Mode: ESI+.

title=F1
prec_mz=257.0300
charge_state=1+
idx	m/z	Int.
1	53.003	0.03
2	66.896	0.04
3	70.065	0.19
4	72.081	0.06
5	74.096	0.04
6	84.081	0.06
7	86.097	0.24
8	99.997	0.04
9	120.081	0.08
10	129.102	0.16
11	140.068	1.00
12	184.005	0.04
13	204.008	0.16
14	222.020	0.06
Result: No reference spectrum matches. No confident formula. Observed at 72 s.

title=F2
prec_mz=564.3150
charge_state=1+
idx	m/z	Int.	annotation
1	70.066	1.00	C4H8N+
2	72.081	0.21	C4H10N+
3	74.060	0.26	C3H8NO+
4	84.045	0.23	C4H6NO+
5	84.081	0.20	C5H10N+
6	86.097	0.54	C5H12N+
7	101.071	0.15	C4H9N2O+
8	102.055	0.17	C4H8NO2+
9	124.087	0.88	C6H10N3+
10	129.102	0.24
11	169.097	0.14	C8H13N2O2+
12	181.109	0.08	C8H13N4O+
13	203.085	0.09	C16H11+
14	209.104	0.36	C9H13N4O2+
15	281.126	0.09	C12H17N4O4+
16	366.141	0.19	C15H20N5O6+
17	451.230	0.52	C20H31N6O6+
18	564.315	0.17	precursor
Result: Tentative composition C26H42N7O7+. Another ion of the same compound would help confirm this. Observed at 136 s.

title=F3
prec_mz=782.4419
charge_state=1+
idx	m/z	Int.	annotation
1	51.007	0.05	H3O3+
2	86.097	0.11	C5H12N+
3	98.009	0.07
4	124.087	1.00	C6H10N3+
5	126.102	0.07	C6H12N3+
6	209.104	0.32	C9H13N4O2+
7	248.918	0.06
8	281.126	0.08
9	309.318	0.08
10	322.188	0.08	C15H24N5O3+
11	394.210	0.06
12	451.228	0.07
13	587.868	0.07
14	618.302	0.07	C31H44N3O10+
Result: Tentative composition C35H60N9O11+. A better scan would help confirm this. Observed at 136 s.

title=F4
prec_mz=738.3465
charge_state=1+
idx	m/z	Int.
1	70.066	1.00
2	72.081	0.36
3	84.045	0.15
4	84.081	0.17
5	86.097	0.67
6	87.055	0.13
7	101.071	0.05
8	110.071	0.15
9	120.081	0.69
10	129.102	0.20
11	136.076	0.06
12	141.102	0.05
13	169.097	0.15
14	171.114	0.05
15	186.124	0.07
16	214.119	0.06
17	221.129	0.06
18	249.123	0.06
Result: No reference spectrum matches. No confident formula. Fragments with one fitting formula: 169.097 C8H13N2O2+, 120.081 C8H10N+, 110.071 C5H8N3+, 101.071 C4H9N2O+, 87.055 C3H7N2O+, 86.097 C5H12N+, 84.081 C5H10N+, 84.045 C4H6NO+, 72.081 C4H10N+, 70.066 C4H8N+. Often a marker: 120.081 (phenylalanine immonium), 110.071 (histidine immonium), 86.097 (leucine or isoleucine immonium); isomers are possible. Observed at 193 s.

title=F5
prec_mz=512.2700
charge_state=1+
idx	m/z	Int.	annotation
1	70.066	0.68	C4H8N+
2	72.081	0.26	C4H10N+
3	84.045	0.09	C4H6NO+
4	84.081	0.27	C5H10N+
5	86.097	1.00	C5H12N+
6	110.071	0.20
7	120.081	0.29	C8H10N+
8	126.022	0.25	C2H8NO3S+
9	129.103	0.19
10	136.076	0.07	C8H10NO+
11	177.055	0.76	C10H9O3+
12	209.133	0.83	C16H17+
13	229.156	0.07
14	315.212	0.07	C24H27+
15	333.222	0.27	C24H29O+
16	351.232	0.18	C24H31O2+
17	458.235	0.07	C26H36NO4S+
18	476.244	0.08
Result: Likely formula C26H41NO7S ([M+H]+, ion C26H42NO7S+). Observed at 224 s.
Structure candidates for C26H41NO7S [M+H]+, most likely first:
- CC(CCC(=O)NCCS(=O)(=O)O)C1CCC2C3C(O)CC4=CC(=O)CCC4(C)C3CC(O)C12C (in silico), p=0.11
- other, p=0.89

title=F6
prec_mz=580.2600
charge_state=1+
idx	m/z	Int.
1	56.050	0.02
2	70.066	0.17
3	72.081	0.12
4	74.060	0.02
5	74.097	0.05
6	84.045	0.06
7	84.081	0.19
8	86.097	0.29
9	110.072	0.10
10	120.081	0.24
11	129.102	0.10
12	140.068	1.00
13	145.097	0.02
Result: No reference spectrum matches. No confident formula. Fragments with one fitting formula: 120.081 C8H10N+, 110.072 C5H8N3+, 86.097 C5H12N+, 84.081 C5H10N+, 84.045 C4H6NO+, 72.081 C4H10N+, 70.066 C4H8N+. Often a marker: 120.081 (phenylalanine immonium), 86.097 (leucine or isoleucine immonium), 84.081 (lysine or pipecolate immonium); isomers are possible. Observed at 225 s.

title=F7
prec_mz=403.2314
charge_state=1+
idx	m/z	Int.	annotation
1	70.065	0.02
2	72.081	0.02
3	86.097	0.04
4	228.049	0.14
5	229.051	0.03
6	331.210	1.00	C15H32NaO6+
7	332.213	0.04
8	403.231	0.97	precursor
Result: Tentative composition C18H36NaO8+. Observed at 232 s.
Structure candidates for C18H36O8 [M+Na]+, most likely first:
- CC(O)COC(C)COC(C)COC(C)COC(C)COCCC(=O)O, p=0.18
- CCC(C)COCCOCCOCCOCCOCCOCCC(=O)O, p=0.11
- CC(O)COC(C)COC(C)COC(C)COC(C)COC(C)C(=O)O (in silico), p=0.03
- other, p=0.68

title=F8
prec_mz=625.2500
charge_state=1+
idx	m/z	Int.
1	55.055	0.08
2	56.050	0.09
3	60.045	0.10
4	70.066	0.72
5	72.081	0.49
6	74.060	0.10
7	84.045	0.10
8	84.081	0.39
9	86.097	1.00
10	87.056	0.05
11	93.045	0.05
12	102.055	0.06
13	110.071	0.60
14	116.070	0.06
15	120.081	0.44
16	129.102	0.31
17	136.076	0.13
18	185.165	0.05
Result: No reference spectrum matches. No confident formula. Fragments with one fitting formula: 136.076 C8H10NO+, 120.081 C8H10N+, 116.070 C5H10NO2+, 110.071 C5H8N3+, 102.055 C4H8NO2+, 86.097 C5H12N+, 84.081 C5H10N+, 84.045 C4H6NO+, 74.060 C3H8NO+, 72.081 C4H10N+, 70.066 C4H8N+, 60.045 C2H6NO+, 56.050 C3H6N+, 55.055 C4H7+. Often a marker: 120.081 (phenylalanine immonium), 110.071 (histidine immonium), 86.097 (leucine or isoleucine immonium); isomers are possible. Observed at 271 s.

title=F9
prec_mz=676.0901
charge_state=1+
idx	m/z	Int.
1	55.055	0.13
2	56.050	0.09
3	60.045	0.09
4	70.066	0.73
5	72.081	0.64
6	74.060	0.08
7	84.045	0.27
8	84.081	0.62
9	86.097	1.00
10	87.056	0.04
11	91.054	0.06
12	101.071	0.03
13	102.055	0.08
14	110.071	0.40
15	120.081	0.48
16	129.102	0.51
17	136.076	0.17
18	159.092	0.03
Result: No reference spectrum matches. No confident formula. Fragments with one fitting formula: 136.076 C8H10NO+, 120.081 C8H10N+, 110.071 C5H8N3+, 102.055 C4H8NO2+, 91.054 C7H7+, 86.097 C5H12N+, 84.081 C5H10N+, 84.045 C4H6NO+, 74.060 C3H8NO+, 72.081 C4H10N+, 70.066 C4H8N+, 60.045 C2H6NO+, 56.050 C3H6N+, 55.055 C4H7+. Often a marker: 136.076 (tyrosine immonium), 120.081 (phenylalanine immonium), 110.071 (histidine immonium); isomers are possible. Observed at 272 s.

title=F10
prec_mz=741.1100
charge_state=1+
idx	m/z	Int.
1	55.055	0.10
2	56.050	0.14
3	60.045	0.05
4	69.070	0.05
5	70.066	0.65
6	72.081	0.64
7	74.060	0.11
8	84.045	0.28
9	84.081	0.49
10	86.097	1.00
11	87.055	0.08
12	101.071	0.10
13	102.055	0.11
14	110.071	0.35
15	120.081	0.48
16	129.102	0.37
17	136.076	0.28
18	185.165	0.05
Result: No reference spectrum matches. No confident formula. Fragments with one fitting formula: 136.076 C8H10NO+, 120.081 C8H10N+, 110.071 C5H8N3+, 102.055 C4H8NO2+, 101.071 C4H9N2O+, 87.055 C3H7N2O+, 86.097 C5H12N+, 84.081 C5H10N+, 84.045 C4H6NO+, 74.060 C3H8NO+, 72.081 C4H10N+, 70.066 C4H8N+, 69.070 C5H9+, 56.050 C3H6N+, 55.055 C4H7+. Often a marker: 136.076 (tyrosine immonium), 120.081 (phenylalanine immonium), 110.071 (histidine immonium); isomers are possible. Observed at 304 s.

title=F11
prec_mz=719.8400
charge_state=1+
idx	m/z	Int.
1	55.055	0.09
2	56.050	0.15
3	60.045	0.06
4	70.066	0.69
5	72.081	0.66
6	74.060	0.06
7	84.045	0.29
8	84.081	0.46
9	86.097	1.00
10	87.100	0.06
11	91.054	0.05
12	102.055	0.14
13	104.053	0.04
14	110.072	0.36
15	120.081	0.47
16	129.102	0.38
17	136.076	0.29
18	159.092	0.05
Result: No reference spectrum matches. No confident formula. Fragments with one fitting formula: 136.076 C8H10NO+, 120.081 C8H10N+, 110.072 C5H8N3+, 102.055 C4H8NO2+, 86.097 C5H12N+, 84.081 C5H10N+, 84.045 C4H6NO+, 74.060 C3H8NO+, 72.081 C4H10N+, 70.066 C4H8N+, 60.045 C2H6NO+, 56.050 C3H6N+, 55.055 C4H7+. Often a marker: 136.076 (tyrosine immonium), 120.081 (phenylalanine immonium), 110.072 (histidine immonium); isomers are possible. Observed at 309 s.

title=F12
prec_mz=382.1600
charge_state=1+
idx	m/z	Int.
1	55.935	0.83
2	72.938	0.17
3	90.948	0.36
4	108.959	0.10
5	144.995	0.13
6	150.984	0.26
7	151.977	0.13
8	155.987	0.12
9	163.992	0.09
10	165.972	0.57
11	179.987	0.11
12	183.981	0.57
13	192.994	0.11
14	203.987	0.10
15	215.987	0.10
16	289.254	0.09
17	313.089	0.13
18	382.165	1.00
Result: Probably not a sample metabolite as such: iron adduct ion, FeC14H34N2O4S+. Observed at 460 s.

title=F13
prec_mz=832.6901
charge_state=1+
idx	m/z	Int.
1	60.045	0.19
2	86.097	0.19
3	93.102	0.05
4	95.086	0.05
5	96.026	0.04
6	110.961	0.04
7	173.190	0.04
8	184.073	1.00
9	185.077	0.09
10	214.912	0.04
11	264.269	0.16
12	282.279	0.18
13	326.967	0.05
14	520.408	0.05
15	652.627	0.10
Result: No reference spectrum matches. No confident formula. Fragments with one fitting formula: 86.097 C5H12N+, 60.045 C2H6NO+. Observed at 523 s.

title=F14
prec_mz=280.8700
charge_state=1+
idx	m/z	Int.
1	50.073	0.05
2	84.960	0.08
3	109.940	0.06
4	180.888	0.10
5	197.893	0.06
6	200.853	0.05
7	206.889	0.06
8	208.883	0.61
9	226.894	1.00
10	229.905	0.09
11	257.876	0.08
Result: Reads as inorganic or metal-containing ion. Observed at 729 s.

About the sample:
Organism or sample type: Mus musculus
Acquired on: Q Exactive
Study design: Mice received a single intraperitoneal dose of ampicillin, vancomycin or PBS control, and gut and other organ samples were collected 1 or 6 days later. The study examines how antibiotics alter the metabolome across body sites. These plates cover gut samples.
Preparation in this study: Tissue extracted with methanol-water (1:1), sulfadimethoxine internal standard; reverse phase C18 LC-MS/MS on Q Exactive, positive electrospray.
Material: ileum
Method: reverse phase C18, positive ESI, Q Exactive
Extract: methanol-water (1:1)
Title: ABX 3D Mouse Plates 1-16
